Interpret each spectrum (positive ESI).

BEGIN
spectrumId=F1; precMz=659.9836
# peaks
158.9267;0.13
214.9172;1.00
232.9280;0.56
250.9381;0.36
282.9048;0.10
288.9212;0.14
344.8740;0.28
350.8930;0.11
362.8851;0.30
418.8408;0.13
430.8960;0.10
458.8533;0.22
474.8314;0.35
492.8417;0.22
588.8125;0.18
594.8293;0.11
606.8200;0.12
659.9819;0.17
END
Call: Likely inorganic or metal-containing ion. It comes off at 25 s.

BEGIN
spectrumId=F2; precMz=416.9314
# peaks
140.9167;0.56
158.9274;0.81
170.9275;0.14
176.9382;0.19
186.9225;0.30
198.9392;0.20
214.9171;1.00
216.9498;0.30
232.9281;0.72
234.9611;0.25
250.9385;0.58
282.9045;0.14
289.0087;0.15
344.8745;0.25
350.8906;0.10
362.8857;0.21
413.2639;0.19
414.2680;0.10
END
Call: Likely inorganic or metal-containing ion. It comes off at 26 s.

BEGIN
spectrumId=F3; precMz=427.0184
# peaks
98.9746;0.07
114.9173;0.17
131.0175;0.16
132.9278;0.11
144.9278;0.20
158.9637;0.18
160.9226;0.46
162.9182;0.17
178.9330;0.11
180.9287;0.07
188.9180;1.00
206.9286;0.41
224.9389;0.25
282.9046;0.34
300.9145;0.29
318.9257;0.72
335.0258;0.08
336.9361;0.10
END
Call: Likely inorganic or metal-containing ion. It comes off at 29 s.

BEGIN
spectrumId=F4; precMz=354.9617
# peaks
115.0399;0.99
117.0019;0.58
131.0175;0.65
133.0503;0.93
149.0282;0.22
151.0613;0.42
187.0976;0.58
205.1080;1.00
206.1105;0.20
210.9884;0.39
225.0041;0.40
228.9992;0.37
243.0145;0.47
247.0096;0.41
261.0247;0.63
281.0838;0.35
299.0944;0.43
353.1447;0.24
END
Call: Small ions: 151.0613 C6H7N4O+, 133.0503 C6H5N4+. It comes off at 30 s.

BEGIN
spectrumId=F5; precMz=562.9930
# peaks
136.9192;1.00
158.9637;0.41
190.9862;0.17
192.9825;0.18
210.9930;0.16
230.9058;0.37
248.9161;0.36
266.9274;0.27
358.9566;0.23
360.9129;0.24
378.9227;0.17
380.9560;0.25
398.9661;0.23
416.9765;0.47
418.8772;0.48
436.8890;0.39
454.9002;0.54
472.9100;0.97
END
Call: Likely inorganic or metal-containing ion. It comes off at 31 s.

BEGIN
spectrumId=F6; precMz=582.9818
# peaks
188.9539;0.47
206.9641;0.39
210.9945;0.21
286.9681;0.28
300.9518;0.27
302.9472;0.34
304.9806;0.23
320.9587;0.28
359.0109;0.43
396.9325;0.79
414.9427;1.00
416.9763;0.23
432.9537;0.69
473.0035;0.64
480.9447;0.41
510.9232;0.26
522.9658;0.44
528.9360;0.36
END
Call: Likely inorganic or metal-containing ion. It comes off at 32 s.

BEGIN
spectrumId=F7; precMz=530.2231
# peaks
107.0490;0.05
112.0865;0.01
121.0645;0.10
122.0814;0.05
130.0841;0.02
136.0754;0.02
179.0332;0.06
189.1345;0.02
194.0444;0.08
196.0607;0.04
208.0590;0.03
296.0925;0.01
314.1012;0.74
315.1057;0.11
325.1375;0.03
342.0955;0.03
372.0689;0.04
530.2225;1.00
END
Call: Small ions: 121.0645 C8H9O+, 107.0490 C7H7O+. It comes off at 118 s.

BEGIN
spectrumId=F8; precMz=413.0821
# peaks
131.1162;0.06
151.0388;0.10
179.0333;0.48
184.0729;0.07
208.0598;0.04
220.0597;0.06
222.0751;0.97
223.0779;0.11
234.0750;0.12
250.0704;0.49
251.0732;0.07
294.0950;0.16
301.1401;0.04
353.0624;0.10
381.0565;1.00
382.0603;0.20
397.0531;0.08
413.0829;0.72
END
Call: Tentative composition C19H18NaO9+. It comes off at 122 s.

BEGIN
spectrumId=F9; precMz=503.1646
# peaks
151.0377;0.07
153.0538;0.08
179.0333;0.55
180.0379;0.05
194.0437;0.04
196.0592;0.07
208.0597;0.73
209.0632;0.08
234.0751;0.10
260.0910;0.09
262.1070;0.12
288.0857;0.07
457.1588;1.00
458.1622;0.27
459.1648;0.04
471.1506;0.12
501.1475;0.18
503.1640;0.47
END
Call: Precursor loses CH2O2 to 457.1588. Small ions: 153.0538 C8H9O3+. It comes off at 130 s.

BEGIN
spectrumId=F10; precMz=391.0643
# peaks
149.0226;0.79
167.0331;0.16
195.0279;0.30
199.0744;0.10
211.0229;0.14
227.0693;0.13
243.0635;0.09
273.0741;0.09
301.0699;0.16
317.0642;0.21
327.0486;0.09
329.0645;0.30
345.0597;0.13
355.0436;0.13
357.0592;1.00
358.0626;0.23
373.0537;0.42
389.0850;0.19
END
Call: Composition C18H15O10+; not identified further. It comes off at 132 s.
Peak assignments: 149.0226 = C8H5O3+; 167.0331 = C8H7O4+; 195.0279 = C9H7O5+ (C9H8O5 lost); 199.0744 = C13H11O2+ (C5H4O8 lost); 211.0229 = C9H7O6+ (C9H8O4 lost); 227.0693 = C14H11O3+ (C4H4O7 lost); 243.0635 = C14H11O4+ (C4H4O6 lost); 273.0741 = C15H13O5+ (C3H2O5 lost); 301.0699 = C16H13O6+ (C2H2O4 lost); 317.0642 = C16H13O7+ (C2H2O3 lost); 327.0486 = C17H11O7+ (CH2O2 + H2O lost); 329.0645 = C17H13O7+ (CH2O3 lost); 345.0597 = C17H13O8+ (CH2O2 lost); 355.0436 = C18H11O8+ (2 H2O lost); 373.0537 = C18H13O9+ (H2O lost)

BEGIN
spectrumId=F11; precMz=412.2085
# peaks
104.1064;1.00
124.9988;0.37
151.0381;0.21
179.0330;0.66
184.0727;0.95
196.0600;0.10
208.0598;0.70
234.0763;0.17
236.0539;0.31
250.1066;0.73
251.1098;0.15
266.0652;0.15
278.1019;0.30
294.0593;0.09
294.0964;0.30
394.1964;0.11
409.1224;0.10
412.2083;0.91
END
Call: Tentative composition C17H35NO8P+. It comes off at 134 s.
Peak assignments: 104.1064 = C5H14NO+; 124.9988 = C2H6O4P+; 151.0381 = C8H7O3+; 179.0330 = C9H7O4+; 184.0727 = C5H15NO4P+; 196.0600 = C9H10NO4+; 208.0598 = C10H10NO4+; 394.1964 = C17H33NO7P+ (H2O lost); 412.2083 = C17H35NO8P+ precursor

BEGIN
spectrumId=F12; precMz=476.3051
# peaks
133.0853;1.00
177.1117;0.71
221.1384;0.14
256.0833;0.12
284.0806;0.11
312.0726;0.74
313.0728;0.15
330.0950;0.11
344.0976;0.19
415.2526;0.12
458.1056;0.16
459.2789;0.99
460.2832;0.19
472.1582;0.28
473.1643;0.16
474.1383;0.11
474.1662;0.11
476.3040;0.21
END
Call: [M+NH4]+ of C20H42O11, probably decaethylene glycol, OCCOCCOCCOCCOCCOCCOCCOCCOCCOCCO. It comes off at 135 s.
Ranked candidates for C20H42O11 [M+NH4]+: decaethylene glycol, OCCOCCOCCOCCOCCOCCOCCOCCOCCOCCO: 72%; not listed: 28%
Peak assignments: 133.0853 = C6H13O3+ (piece *CCOCCOCCO); 177.1117 = C8H17O4+ (piece *CCOCCOCCOCCO); 221.1384 = C10H21O5+ (piece *CCOCCOCCOCCOCCO); 415.2526 = C18H39O10+ (piece *OCCOCCOCCOCCOCCOCCOCCOCCOCCO); 459.2789 = C20H43O11+ (NH3 lost); 476.3040 = C20H46NO11+ precursor

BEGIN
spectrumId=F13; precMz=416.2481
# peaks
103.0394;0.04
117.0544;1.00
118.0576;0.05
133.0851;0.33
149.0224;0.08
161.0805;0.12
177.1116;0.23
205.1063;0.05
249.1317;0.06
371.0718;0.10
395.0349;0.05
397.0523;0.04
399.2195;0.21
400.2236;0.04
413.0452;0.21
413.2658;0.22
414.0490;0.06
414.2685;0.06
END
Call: Small ions: 161.0805 C7H13O4+, 149.0224 C8H5O3+, 133.0851 C6H13O3+, 117.0544 C5H9O3+. Possible markers: 133.0851 (polyethylene glycol unit). Ranked ion formulas (unconfirmed): C17H38NO10+ (43% of fragment height). It comes off at 143 s.

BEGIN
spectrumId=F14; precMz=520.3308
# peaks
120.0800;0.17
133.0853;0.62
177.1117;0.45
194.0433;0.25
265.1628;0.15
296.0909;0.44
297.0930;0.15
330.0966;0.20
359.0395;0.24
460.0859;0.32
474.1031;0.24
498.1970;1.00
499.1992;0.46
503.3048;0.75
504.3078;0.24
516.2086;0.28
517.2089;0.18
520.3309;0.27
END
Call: Tentative composition C22H50NO12+. Much of the strong signal is not assigned to this ion. It comes off at 144 s.

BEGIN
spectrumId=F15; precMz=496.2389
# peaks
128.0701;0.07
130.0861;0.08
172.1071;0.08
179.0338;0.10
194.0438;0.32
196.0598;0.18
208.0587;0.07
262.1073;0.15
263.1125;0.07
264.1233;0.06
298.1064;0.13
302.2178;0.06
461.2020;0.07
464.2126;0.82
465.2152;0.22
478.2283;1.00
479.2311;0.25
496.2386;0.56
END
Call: Precursor loses H2O to 478.2283, CH4O to 464.2126. Small ions: 172.1071 C7H14N3O2+, 130.0861 C6H12NO2+, 128.0701 C6H10NO2+. Ranked ion formulas (unconfirmed): C22H34N5O8+ (77% of fragment height). It comes off at 145 s.

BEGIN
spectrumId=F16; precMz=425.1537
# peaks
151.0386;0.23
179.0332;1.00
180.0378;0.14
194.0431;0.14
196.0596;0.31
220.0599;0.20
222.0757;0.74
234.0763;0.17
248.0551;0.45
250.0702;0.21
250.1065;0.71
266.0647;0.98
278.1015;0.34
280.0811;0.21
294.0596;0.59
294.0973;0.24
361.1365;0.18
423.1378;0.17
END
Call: Likely formula C19H24N2O9 ([M+H]+, ion C19H25N2O9+). It comes off at 151 s.
Peak assignments: 151.0386 = C8H7O3+; 179.0332 = C9H7O4+; 196.0596 = C9H10NO4+; 220.0599 = C11H10NO4+; 222.0757 = C11H12NO4+; 248.0551 = C12H10NO5+ (C7H15NO4 lost); 250.0702 = C12H12NO5+ (C7H13NO4 lost); 250.1065 = C13H16NO4+ (C6H9NO5 lost); 266.0647 = C12H12NO6+ (C7H13NO3 lost); 278.1015 = C14H16NO5+ (C5H9NO4 lost); 280.0811 = C13H14NO6+ (C6H11NO3 lost); 294.0596 = C13H12NO7+ (C6H13NO2 lost); 361.1365 = C15H23NO9+•

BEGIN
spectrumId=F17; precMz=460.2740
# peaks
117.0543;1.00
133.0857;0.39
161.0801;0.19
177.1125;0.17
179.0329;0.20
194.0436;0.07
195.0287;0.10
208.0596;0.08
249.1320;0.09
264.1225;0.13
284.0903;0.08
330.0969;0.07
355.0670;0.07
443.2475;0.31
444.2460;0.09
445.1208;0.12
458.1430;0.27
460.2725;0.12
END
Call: [M+NH4]+ of C19H38O11, probably O=C(O)CCOCCOCCOCCOCCOCCOCCOCCOCCO. Likely class: Carboxylic acids and derivatives. It comes off at 154 s.
Ranked candidates for C19H38O11 [M+NH4]+: O=C(O)CCOCCOCCOCCOCCOCCOCCOCCOCCO: 72%; not listed: 28%
Peak assignments: 117.0543 = C5H9O3+; 133.0857 = C6H13O3+ (piece *CCOCCOCCO); 161.0801 = C7H13O4+; 177.1125 = C8H17O4+ (piece *CCOCCOCCOCCO); 179.0329 = C9H7O4+; 194.0436 = C9H8NO4+; 195.0287 = C9H7O5+; 208.0596 = C10H10NO4+; 249.1320 = C11H21O6+; 443.2475 = C19H39O11+ (NH3 lost); 460.2725 = C19H42NO11+ precursor

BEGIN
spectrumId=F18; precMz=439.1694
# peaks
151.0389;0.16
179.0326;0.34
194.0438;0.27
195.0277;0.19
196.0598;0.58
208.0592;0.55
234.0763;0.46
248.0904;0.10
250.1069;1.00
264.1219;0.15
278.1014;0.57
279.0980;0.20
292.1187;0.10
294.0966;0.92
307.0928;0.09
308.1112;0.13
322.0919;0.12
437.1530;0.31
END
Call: Tentative composition C20H27N2O9+. A better scan would help confirm this. It comes off at 156 s.
Peak assignments: 151.0389 = C8H7O3+; 179.0326 = C9H7O4+; 194.0438 = C9H8NO4+; 195.0277 = C9H7O5+; 196.0598 = C9H10NO4+; 208.0592 = C10H10NO4+; 248.0904 = C13H14NO4+ (C7H13NO5 lost); 250.1069 = C13H16NO4+ (C7H11NO5 lost); 264.1219 = C14H18NO4+ (C6H9NO5 lost); 278.1014 = C14H16NO5+ (C6H11NO4 lost); 294.0966 = C14H16NO6+ (C6H11NO3 lost); 308.1112 = C15H18NO6+ (C5H9NO3 lost); 322.0919 = C15H16NO7+ (C5H11NO2 lost)

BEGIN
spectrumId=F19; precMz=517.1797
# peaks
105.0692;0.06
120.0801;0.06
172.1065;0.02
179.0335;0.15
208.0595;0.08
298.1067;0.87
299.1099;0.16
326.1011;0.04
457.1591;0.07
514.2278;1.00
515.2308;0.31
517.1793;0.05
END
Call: Small ions: 120.0801 C8H10N+, 105.0692 C8H9+. It comes off at 158 s.

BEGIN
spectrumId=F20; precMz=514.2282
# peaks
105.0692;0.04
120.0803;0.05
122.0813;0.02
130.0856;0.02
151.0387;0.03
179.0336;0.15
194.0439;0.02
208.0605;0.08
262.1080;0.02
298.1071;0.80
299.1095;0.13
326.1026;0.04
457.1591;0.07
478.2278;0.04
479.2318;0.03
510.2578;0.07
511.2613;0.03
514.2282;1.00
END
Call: Small ions: 120.0803 C8H10N+. It comes off at 159 s.

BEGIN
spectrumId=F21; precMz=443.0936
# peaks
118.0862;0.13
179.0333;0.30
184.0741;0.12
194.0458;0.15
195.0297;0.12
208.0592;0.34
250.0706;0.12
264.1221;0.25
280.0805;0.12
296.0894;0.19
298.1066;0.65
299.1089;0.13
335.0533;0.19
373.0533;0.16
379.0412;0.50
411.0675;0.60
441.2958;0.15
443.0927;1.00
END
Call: Tentative composition C20H20NaO10+. This ion alone may not settle the call. It comes off at 169 s.

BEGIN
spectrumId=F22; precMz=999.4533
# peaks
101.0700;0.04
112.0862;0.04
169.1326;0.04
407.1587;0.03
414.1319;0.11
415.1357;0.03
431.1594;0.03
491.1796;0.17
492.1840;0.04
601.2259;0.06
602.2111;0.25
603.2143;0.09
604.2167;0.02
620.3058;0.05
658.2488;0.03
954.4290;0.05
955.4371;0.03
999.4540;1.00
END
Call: Small ions: 169.1326 C9H17N2O+, 112.0862 C5H10N3+. It comes off at 176 s.

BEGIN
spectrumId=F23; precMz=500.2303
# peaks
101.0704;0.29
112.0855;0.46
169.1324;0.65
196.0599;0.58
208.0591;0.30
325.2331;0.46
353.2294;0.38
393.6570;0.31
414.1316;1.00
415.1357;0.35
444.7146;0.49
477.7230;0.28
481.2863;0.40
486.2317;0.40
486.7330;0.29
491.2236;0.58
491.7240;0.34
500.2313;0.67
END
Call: Small ions: 101.0704 C4H9N2O+. It comes off at 177 s.

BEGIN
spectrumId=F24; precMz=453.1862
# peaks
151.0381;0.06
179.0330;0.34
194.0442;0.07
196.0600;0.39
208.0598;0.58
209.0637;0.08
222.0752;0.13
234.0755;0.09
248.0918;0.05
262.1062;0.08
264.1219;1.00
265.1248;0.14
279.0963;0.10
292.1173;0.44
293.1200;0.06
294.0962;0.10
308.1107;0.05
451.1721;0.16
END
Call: Likely formula C21H28N2O9 ([M+H]+, ion C21H29N2O9+). It comes off at 186 s.
Peak assignments: 151.0381 = C8H7O3+; 179.0330 = C9H7O4+; 194.0442 = C9H8NO4+; 196.0600 = C9H10NO4+; 208.0598 = C10H10NO4+; 222.0752 = C11H12NO4+; 234.0755 = C12H12NO4+; 248.0918 = C13H14NO4+; 262.1062 = C14H16NO4+ (C7H13NO5 lost); 264.1219 = C14H18NO4+ (C7H11NO5 lost); 279.0963 = C13H15N2O5+ (C8H14O4 lost); 292.1173 = C15H18NO5+ (C6H11NO4 lost); 294.0962 = C14H16NO6+ (C7H13NO3 lost); 308.1107 = C15H18NO6+ (C6H11NO3 lost)

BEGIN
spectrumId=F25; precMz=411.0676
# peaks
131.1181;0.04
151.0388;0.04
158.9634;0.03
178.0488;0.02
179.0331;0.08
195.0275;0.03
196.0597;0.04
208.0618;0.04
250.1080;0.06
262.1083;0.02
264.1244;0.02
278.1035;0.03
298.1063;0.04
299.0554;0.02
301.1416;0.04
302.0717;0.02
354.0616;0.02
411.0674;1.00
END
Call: No annotation. It comes off at 194 s.

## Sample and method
Source given for the study: culture-fungus
Acquired on: maXis
Medium: rice
Material: fungal culture extract on rice medium
Method: maXis QTOF LC-MS
Dataset: Deep Sea Marine Fungus VLC Fractions
Tags: Fungus, Marine, Solid media, Extracts
Accession: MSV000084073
